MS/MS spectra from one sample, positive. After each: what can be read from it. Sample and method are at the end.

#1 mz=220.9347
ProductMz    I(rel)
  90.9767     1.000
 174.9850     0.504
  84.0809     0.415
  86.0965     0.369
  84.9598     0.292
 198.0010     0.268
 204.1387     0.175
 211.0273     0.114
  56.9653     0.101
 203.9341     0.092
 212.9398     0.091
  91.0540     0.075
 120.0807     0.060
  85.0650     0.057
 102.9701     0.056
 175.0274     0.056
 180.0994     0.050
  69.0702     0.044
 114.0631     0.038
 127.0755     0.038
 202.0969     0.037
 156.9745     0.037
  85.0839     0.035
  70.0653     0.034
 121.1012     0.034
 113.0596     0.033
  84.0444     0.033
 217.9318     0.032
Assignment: Likely inorganic or metal-containing ion. This scan alone may not settle the call. (p = 0.78). Eluted at 119 s.

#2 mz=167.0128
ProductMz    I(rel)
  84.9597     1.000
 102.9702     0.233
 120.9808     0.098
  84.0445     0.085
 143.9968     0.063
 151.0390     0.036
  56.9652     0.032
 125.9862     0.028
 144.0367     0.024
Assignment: Likely inorganic or metal-containing ion. (p = 0.80). Eluted at 117 s.

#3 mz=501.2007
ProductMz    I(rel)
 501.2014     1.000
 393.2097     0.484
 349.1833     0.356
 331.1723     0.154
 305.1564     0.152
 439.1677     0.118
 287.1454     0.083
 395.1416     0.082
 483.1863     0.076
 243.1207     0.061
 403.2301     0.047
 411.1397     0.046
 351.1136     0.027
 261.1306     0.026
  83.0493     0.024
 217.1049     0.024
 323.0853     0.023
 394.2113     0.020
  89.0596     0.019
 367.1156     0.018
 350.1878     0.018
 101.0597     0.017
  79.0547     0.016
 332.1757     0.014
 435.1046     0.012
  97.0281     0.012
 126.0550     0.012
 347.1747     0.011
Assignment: Ranked ion formulas (unconfirmed): C21H33N4O8S+ 0.15. Eluted at 119 s.

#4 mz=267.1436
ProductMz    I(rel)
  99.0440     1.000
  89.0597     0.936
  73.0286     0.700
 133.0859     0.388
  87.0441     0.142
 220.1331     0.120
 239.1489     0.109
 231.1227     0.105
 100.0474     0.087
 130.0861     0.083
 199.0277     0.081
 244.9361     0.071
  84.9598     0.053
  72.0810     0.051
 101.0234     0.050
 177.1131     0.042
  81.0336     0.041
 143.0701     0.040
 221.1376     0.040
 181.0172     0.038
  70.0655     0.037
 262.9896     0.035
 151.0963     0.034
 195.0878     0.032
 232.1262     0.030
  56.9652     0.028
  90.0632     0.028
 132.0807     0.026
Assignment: Ion C11H23O7+, likely [M+H]+ of C11H22O7; structure open. (p = 0.82). Eluted at 117 s.
Annotated peaks: 73.0286 C3H5O2+ (loss of C8H18O5); 81.0336 C5H5O+ (loss of C6H18O6); 87.0441 C4H7O2+ (loss of C7H16O5); 89.0597 C4H9O2+ (loss of C7H14O5); 99.0440 C5H7O2+ (loss of C6H16O5); 101.0234 C4H5O3+ (loss of C7H18O4); 143.0701 C7H11O3+ (loss of C4H12O4); 177.1131 C8H17O4+ (loss of C3H6O3); 231.1227 C11H19O5+ (loss of 2 H2O); 239.1489 C10H23O6+ (loss of CO)
Chance of each structure for C11H22O7 [M+H]+: O=COCCOCCOCCOCCOCCO (in silico) 16%; none of these 84%

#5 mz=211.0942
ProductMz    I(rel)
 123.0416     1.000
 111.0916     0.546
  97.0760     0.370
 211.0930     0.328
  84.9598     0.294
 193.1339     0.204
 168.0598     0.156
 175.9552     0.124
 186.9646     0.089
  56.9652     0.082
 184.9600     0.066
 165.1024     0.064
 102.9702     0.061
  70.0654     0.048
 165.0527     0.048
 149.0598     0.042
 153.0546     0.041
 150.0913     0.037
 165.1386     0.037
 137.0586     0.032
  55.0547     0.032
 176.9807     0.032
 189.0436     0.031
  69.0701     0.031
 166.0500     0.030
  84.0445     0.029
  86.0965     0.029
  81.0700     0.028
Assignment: Best ion formula, uncertain: C9H16NaO4+. This scan alone may not settle the call. Eluted at 118 s.

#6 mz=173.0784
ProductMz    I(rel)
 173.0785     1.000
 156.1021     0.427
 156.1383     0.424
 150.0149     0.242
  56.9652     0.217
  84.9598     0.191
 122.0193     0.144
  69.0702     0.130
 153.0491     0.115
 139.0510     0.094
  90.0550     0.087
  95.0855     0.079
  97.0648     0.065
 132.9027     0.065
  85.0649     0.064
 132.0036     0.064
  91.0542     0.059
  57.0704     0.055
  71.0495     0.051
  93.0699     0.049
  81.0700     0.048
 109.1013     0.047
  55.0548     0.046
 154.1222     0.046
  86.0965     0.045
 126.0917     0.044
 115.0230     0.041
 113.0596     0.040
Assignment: By mass alone: 57.0704 C4H9+. Eluted at 118 s.

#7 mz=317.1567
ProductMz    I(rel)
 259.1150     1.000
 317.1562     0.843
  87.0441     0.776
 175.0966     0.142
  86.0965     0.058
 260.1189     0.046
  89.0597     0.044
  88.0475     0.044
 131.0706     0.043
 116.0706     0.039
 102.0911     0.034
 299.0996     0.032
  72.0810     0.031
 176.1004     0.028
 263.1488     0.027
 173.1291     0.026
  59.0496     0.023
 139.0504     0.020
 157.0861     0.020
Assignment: Best ion formula, uncertain: C13H26NaO7+. This ion alone may not settle the call. (p = 0.69). Eluted at 117 s.
Annotated peaks: 87.0441 C4H7O2+; 89.0597 C4H9O2+; 131.0706 C6H11O3+ (loss of C7H15NaO4); 175.0966 C8H15O4+ (loss of C5H11NaO3); 259.1150 C10H20NaO6+ (loss of C3H6O); 317.1562 precursor

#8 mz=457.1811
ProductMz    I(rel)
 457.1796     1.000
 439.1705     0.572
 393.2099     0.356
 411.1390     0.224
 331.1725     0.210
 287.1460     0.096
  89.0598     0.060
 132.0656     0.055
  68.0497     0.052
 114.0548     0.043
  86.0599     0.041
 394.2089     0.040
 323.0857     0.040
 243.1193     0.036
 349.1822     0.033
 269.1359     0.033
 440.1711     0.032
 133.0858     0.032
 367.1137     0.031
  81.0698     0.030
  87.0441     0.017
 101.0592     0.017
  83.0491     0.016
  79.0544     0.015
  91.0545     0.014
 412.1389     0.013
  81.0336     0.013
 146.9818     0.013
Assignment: Losses from the precursor: H2O to 439.1705, C2H6O to 411.1390. By mass alone: 132.0656 C5H10NO3+, 114.0548 C5H8NO2+, 89.0598 C4H9O2+, 86.0599 C4H8NO+, 81.0698 C6H9+, 68.0497 C4H6N+. Eluted at 119 s.

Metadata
Sample origin: Homo sapiens
Mass spectrometer: Q Exactive
Study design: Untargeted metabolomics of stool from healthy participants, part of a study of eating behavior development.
Clinical group: healthy
Extract: ethanol-water (9:1)
Method: C18 RP-UHPLC, Q Exactive, positive mode
Material: stool
Dataset: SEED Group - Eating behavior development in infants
